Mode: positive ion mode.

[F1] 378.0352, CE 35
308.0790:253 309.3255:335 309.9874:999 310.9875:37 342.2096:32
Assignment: Reads as inorganic or metal-containing ion. This scan alone may not settle the call. Observed at 41.3 min.

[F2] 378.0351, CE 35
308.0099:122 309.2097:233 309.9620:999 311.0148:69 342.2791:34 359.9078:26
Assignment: Reads as inorganic or metal-containing ion. This scan alone may not settle the call. Observed at 41.4 min.

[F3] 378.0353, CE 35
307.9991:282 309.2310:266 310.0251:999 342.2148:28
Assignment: Reads as inorganic or metal-containing ion. This scan alone may not settle the call. Observed at 41.4 min.

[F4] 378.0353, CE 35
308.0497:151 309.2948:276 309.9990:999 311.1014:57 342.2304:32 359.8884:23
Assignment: Reads as inorganic or metal-containing ion. This scan alone may not settle the call. Observed at 41.4 min.

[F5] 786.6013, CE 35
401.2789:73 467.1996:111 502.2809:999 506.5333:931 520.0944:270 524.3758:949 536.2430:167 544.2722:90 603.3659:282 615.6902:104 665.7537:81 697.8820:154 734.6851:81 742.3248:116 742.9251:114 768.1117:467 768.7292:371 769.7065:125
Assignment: Ion formula probably C44H85NO8P+. Some main peaks are unassigned, so the spectrum may be mixed. Observed at 41.4 min.

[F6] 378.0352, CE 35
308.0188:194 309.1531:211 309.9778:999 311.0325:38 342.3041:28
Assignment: Reads as inorganic or metal-containing ion. This scan alone may not settle the call. Observed at 41.5 min.

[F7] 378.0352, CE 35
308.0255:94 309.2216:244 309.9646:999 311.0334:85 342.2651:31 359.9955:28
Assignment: Reads as inorganic or metal-containing ion. This scan alone may not settle the call. Observed at 41.5 min.

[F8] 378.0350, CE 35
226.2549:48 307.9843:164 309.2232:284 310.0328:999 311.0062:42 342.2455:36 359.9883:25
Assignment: Reads as inorganic or metal-containing ion. This scan alone may not settle the call. Observed at 41.5 min.

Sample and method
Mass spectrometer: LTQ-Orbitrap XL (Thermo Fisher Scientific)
Sample metadata: blank or medium control
Study: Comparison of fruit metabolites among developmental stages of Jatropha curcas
